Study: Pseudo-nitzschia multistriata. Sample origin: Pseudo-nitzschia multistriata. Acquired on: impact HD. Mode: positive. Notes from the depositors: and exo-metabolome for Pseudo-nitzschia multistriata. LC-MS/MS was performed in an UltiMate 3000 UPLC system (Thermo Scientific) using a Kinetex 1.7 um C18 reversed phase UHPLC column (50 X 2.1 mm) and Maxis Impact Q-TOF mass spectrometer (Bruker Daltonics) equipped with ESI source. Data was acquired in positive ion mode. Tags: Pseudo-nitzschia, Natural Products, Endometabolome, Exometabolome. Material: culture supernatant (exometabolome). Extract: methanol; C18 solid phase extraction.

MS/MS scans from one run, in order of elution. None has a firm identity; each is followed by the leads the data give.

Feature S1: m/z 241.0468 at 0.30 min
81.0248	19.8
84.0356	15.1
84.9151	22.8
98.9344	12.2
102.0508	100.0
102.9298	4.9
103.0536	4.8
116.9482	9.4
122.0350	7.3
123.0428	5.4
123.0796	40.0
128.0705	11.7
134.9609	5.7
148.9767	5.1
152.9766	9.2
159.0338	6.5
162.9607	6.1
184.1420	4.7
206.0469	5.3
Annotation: By mass alone: 122.0350 C5H4N3O+. Formula: undetermined. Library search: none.

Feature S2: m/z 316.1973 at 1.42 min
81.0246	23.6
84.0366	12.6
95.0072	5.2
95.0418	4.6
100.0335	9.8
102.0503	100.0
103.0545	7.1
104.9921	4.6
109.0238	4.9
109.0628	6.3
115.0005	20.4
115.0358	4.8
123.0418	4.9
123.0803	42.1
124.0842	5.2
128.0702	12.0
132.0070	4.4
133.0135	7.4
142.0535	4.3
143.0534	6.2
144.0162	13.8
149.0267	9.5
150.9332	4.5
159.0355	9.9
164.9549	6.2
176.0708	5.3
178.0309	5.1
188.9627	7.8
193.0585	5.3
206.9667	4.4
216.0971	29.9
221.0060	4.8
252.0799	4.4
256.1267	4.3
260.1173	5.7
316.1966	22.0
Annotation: By mass alone: 128.0702 C6H10NO2+. Formula: undetermined. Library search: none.

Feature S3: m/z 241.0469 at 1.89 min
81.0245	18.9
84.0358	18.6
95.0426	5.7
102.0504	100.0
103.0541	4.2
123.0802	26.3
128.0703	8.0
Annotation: Formula: undetermined. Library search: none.

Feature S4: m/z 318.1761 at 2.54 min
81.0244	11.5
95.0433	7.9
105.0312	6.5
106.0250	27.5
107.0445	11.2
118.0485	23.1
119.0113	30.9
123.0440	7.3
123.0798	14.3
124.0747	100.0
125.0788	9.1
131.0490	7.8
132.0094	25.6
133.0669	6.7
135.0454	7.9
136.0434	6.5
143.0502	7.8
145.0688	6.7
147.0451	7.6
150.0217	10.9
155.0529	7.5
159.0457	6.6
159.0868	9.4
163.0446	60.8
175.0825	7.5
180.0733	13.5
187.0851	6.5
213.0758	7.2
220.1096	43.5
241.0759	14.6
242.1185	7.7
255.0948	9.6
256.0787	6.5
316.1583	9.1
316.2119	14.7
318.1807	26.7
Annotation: Formula: undetermined. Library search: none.

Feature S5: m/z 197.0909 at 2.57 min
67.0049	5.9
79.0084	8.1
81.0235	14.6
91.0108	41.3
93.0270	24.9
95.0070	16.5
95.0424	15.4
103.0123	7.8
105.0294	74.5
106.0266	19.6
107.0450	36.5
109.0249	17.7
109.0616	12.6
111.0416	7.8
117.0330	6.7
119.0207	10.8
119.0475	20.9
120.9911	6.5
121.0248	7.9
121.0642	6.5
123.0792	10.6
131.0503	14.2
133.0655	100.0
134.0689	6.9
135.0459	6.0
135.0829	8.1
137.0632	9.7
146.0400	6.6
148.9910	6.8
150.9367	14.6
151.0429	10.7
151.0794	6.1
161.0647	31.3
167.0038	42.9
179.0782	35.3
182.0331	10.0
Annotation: Precursor loses C3H9NO2 to 106.0266. Formula: undetermined. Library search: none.

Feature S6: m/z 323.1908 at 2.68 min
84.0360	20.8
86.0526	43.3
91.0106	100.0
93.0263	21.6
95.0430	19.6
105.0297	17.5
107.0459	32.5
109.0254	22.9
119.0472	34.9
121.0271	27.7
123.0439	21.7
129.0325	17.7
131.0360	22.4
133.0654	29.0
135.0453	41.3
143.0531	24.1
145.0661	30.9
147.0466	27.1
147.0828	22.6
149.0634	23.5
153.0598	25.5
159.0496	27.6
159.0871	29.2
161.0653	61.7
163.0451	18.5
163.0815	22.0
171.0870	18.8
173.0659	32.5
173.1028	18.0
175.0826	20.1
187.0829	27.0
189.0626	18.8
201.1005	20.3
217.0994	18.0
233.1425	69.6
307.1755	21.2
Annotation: By mass alone: 173.1028 C6H13N4O2+. Formula: undetermined. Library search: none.

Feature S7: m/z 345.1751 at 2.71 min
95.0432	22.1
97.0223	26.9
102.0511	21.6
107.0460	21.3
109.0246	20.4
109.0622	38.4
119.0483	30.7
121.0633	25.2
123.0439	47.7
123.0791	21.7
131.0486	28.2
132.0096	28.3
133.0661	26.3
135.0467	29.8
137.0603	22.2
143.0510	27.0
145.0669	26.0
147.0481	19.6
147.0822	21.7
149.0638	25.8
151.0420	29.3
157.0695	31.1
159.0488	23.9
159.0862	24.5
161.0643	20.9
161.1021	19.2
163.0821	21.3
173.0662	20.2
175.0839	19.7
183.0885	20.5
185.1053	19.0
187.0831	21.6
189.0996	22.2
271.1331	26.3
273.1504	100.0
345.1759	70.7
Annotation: By mass alone: 137.0603 C8H9O2+. Formula: undetermined. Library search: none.

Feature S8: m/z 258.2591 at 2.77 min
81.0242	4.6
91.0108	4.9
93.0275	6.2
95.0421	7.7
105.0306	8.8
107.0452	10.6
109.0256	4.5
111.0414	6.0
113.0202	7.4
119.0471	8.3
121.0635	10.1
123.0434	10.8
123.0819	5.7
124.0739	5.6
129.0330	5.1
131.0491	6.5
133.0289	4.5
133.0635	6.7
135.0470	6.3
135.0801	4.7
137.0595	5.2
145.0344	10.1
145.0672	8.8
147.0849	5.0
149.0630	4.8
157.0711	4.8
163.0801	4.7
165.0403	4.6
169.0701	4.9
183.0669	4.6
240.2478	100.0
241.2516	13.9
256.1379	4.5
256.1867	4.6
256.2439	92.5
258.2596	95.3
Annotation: Precursor loses H2O to 240.2478. Formula: undetermined. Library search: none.

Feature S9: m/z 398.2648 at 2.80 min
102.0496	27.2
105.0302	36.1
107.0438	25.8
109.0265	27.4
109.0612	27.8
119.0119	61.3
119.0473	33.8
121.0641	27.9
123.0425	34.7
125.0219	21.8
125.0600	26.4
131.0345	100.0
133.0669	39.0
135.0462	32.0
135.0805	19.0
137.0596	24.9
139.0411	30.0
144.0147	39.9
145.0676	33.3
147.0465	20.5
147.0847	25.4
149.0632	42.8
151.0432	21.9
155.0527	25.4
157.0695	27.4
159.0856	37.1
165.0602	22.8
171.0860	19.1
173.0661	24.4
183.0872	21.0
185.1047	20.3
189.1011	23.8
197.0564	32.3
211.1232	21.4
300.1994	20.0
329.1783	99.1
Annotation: By mass alone: 135.0805 C9H11O+, 125.0600 C7H9O2+. Formula: undetermined. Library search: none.

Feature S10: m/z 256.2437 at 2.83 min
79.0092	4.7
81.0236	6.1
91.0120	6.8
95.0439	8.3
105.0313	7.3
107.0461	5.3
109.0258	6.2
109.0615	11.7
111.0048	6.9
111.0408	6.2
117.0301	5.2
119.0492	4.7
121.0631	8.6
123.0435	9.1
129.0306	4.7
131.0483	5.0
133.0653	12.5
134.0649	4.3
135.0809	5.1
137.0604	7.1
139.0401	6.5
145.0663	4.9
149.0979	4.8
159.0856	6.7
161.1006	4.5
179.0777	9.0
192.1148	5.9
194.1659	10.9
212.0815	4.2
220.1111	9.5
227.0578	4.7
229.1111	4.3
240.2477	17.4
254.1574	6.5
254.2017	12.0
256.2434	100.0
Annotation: Formula: undetermined. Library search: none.

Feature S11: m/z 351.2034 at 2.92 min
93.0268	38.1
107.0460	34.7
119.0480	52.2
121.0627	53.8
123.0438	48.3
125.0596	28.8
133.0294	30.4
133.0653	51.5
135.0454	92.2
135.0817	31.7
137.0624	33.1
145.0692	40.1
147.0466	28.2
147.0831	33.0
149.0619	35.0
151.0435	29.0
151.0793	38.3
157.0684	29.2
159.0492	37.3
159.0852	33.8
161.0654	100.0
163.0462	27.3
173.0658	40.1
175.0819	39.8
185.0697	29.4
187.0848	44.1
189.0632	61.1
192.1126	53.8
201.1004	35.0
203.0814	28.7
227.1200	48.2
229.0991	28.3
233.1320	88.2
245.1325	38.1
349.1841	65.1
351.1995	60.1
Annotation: By mass alone: 125.0596 C7H9O2+. Formula: undetermined. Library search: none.

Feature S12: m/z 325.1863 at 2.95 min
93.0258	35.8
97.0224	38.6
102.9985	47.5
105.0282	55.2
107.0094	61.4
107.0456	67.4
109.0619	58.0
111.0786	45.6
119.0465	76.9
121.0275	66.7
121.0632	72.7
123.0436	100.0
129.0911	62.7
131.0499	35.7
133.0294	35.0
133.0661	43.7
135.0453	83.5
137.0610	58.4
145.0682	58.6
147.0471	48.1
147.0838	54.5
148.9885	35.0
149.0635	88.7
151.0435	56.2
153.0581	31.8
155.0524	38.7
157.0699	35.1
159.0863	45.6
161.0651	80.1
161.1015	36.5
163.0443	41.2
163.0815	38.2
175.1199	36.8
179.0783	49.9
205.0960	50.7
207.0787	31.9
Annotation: By mass alone: 129.0911 C7H13O2+. Formula: undetermined. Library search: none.

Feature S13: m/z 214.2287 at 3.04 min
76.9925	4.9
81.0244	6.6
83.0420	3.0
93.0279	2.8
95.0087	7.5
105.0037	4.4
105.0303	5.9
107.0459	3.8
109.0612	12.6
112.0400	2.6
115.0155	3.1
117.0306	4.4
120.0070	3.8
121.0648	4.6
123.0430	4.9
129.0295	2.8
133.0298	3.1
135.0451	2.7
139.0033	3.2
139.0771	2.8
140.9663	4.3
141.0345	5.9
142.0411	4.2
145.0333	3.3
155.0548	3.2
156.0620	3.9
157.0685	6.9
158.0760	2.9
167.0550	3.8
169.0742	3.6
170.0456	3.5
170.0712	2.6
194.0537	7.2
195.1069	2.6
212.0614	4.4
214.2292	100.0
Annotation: Formula: undetermined. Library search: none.

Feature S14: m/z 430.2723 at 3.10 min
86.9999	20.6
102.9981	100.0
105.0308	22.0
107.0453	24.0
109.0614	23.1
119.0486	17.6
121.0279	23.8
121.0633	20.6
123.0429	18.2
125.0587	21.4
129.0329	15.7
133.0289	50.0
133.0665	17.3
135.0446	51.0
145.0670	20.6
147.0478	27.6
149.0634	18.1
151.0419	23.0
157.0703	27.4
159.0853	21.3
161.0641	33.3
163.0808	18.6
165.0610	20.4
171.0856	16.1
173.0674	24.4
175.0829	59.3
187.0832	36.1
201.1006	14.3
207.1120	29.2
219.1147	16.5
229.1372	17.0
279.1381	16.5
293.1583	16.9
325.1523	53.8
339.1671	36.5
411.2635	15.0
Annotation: By mass alone: 121.0279 C7H5O2+. Formula: undetermined. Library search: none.

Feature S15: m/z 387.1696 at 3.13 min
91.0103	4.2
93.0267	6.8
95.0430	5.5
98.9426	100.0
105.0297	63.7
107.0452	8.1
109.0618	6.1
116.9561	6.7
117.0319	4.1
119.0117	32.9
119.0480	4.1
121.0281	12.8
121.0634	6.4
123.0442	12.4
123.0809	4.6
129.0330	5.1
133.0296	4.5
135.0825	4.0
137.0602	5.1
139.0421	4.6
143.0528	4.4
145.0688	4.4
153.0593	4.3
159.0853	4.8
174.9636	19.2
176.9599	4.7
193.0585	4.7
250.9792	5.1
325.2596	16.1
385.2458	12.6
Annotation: By mass alone: 137.0602 C8H9O2+. Formula: undetermined. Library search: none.

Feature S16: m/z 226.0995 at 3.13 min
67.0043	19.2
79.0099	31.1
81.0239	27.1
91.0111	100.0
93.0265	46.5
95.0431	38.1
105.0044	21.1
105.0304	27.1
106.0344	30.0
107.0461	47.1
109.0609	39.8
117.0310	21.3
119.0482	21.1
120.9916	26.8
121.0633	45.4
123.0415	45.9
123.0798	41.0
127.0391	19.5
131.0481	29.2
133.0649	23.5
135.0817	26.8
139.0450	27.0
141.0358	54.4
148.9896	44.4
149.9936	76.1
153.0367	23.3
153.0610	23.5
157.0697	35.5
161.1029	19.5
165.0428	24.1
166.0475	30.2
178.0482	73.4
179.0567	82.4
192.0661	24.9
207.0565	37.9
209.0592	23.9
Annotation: Formula: undetermined. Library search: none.
